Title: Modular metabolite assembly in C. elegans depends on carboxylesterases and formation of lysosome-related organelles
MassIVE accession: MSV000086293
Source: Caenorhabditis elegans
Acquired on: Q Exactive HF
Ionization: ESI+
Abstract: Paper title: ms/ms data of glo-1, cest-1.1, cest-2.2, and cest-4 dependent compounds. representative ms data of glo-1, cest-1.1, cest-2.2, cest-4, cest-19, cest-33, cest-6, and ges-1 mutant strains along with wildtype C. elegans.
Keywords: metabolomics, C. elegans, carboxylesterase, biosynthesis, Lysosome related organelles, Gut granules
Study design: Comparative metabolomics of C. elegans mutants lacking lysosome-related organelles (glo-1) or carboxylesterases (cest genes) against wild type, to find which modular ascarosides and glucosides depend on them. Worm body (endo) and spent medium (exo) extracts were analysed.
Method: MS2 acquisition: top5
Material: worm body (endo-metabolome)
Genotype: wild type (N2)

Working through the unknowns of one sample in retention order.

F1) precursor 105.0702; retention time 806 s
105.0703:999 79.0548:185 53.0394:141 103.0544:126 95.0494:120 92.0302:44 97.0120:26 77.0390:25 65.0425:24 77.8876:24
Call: Composition C8H9+; not identified further.

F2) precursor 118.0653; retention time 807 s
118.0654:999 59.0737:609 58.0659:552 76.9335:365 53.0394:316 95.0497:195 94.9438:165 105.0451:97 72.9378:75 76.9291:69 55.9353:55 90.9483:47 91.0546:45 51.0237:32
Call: Composition C8H8N+; not identified further.

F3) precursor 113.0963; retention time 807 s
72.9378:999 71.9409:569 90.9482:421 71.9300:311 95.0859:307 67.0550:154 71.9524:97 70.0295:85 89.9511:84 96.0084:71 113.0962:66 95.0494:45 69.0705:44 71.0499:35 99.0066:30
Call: Tentative composition C7H13O+. Some main peaks are unassigned, so the spectrum may be mixed.

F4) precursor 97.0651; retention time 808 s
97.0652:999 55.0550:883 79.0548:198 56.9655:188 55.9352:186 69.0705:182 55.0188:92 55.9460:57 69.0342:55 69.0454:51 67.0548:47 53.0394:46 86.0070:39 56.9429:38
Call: Tentative composition C6H9O+. Confidence 0.81.
Peaks:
53.0394: C4H5+ (loss of C2H4O)
55.0188: C3H3O+ (loss of C3H6)
55.0550: C4H7+ (loss of C2H2O)
67.0548: C5H7+ (loss of CH2O)
69.0342: C4H5O+ (loss of C2H4)
69.0705: C5H9+ (loss of CO)
79.0548: C6H7+ (loss of H2O)
97.0652: C6H9O+ precursor

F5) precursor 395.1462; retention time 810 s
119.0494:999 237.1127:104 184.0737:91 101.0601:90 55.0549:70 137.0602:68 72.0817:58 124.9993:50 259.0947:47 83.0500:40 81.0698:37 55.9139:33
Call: Tentative composition C21H24NaO6+. Confidence 0.71.
Peaks:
55.0549: C4H7+
83.0500: C5H7O+
101.0601: C5H9O2+
119.0494: C8H7O+
137.0602: C8H9O2+
237.1127: C13H17O4+ (loss of C8H7NaO2)
259.0947: C13H16NaO4+ (loss of C8H8O2)
Candidates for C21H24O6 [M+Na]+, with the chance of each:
Cc1ccc(C(=O)OCC(CO)(CO)COC(=O)c2ccc(C)cc2)cc1 (in silico): 0.12
other: 0.88

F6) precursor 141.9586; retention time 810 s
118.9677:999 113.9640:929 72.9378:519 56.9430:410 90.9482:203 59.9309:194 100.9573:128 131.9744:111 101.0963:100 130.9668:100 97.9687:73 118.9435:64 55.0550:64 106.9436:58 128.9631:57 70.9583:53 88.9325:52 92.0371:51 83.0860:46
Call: Reads as inorganic or metal-containing ion. Confidence 0.80.

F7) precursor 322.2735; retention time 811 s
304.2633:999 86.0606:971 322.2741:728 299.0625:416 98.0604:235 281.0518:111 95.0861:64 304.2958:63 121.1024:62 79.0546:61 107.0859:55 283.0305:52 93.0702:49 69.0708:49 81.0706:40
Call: Mass differences fit H2O to 304.2633. Low-mass fragments fit 107.0859 C8H11+, 98.0604 C5H8NO+, 95.0861 C7H11+, 86.0606 C4H8NO+, 79.0546 C6H7+.

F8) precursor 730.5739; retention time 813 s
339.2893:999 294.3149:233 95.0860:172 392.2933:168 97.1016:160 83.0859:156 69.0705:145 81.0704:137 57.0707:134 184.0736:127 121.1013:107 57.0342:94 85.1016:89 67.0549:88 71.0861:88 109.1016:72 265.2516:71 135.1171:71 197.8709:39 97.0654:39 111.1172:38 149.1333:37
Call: Composition C41H81NO7P+; not identified further. Confidence 1.00.
Peaks:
57.0342: C3H5O+
57.0707: C4H9+
67.0549: C5H7+
69.0705: C5H9+
71.0861: C5H11+
81.0704: C6H9+
83.0859: C6H11+
85.1016: C6H13+
95.0860: C7H11+
97.1016: C7H13+
109.1016: C8H13+
121.1013: C9H13+
135.1171: C10H15+
184.0736: C5H15NO4P+
392.2933: C20H43NO4P+

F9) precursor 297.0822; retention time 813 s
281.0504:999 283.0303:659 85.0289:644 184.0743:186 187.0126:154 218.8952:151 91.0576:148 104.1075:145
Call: Tentative composition C12H13F3N2NaO2+.

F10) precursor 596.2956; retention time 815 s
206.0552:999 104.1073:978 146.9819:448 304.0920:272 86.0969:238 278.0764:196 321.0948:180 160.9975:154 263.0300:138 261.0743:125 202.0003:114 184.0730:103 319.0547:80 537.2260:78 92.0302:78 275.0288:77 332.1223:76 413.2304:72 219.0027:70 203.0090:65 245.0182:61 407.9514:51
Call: Tentative composition C28H48NNaO9P+. Confidence 0.68.
Peaks:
86.0969: C5H12N+
104.1073: C5H14NO+
146.9819: C2H5NaO4P+
160.9975: C3H7NaO4P+
203.0090: C5H9NaO5P+
206.0552: C5H14NNaO4P+
219.0027: C5H9NaO6P+
263.0300: C7H13NaO7P+
537.2260: C25H39NaO9P+ (loss of C3H9N)

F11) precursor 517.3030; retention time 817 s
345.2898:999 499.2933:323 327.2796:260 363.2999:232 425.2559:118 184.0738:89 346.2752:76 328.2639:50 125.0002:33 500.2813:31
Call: Tentative formulas, best first: C30H42N2NaO4+, score 0.39.

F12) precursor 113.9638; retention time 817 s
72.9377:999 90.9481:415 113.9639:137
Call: Probably not a sample metabolite as such: iron adduct ion, FeC2H4NO+. Confidence 0.96.

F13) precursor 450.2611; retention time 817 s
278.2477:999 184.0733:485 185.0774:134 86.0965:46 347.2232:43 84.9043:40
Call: Tentative composition C21H41NO7P+.

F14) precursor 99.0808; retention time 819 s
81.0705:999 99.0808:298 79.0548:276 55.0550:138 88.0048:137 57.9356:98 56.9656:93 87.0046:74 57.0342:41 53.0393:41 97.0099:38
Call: Likely formula C6H10O ([M+H]+, ion C6H11O+). Confidence 0.79.
Peaks:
53.0393: C4H5+ (loss of C2H6O)
55.0550: C4H7+ (loss of C2H4O)
57.0342: C3H5O+ (loss of C3H6)
81.0705: C6H9+ (loss of H2O)
99.0808: C6H11O+ precursor
Candidates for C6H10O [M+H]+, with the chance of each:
Cyclohexanone, O=C1CCCCC1: 0.10
other: 0.90

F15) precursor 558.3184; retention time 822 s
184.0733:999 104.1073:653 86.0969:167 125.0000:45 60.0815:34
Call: A weak lead: LPC 20:5;O, C28H48NO8P, [M+H]+. Confidence 0.67.
Peaks:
86.0969: C5H12N+
104.1073: C5H14NO+
125.0000: C2H6O4P+
184.0733: C5H15NO4P+

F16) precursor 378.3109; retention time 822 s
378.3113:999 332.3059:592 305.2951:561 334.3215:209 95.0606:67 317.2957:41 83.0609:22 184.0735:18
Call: Likely formula C22H39N3O2 ([M+H]+, ion C22H40N3O2+).

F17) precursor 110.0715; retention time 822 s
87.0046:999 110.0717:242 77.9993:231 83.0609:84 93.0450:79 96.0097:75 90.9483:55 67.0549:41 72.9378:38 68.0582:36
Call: Composition C5H8N3+; not identified further. Possibly formed in the source. Some main peaks are unassigned, so the spectrum may be mixed.

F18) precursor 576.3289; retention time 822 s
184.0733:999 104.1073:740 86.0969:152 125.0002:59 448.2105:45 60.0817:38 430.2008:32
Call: Likely formula C28H50NO9P ([M+H]+, ion C28H51NO9P+). Likely class: Glycerophospholipids. Confidence 0.97.
Peaks:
86.0969: C5H12N+
104.1073: C5H14NO+
125.0002: C2H6O4P+
184.0733: C5H15NO4P+
448.2105: C20H35NO8P+ (loss of C8H16O)

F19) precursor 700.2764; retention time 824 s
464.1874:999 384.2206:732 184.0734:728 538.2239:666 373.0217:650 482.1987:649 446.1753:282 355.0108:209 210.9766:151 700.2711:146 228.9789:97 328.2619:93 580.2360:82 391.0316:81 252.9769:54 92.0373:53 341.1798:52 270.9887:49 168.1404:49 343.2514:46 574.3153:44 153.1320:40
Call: Unassigned.

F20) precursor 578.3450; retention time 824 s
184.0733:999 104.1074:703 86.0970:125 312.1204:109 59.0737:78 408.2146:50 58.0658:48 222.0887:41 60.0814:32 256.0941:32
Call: Probably PC 20:2;O, C28H52NO9P, as [M+H]+. Confidence 0.82.
Peaks:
58.0658: C3H8N+
86.0970: C5H12N+
104.1074: C5H14NO+
184.0733: C5H15NO4P+
408.2146: C18H35NO7P+ (loss of C10H18O2)

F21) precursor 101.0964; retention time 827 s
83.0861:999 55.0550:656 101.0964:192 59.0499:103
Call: Likely formula C6H12O ([M+H]+, ion C6H13O+). Confidence 0.74.
Peaks:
55.0550: C4H7+ (loss of C2H6O)
59.0499: C3H7O+ (loss of C3H6)
83.0861: C6H11+ (loss of H2O)
101.0964: C6H13O+ precursor

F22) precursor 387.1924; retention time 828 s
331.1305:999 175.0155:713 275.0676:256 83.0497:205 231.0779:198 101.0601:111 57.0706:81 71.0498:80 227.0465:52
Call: Tentative composition C21H27N2O5+. Confidence 0.75.
Peaks:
57.0706: C4H9+
71.0498: C4H7O+
83.0497: C5H7O+
101.0601: C5H9O2+
227.0465: C12H7N2O3+ (loss of C9H20O2)
231.0779: C12H11N2O3+ (loss of C9H16O2)
275.0676: C13H11N2O5+ (loss of C8H16)
331.1305: C17H19N2O5+ (loss of C4H8)
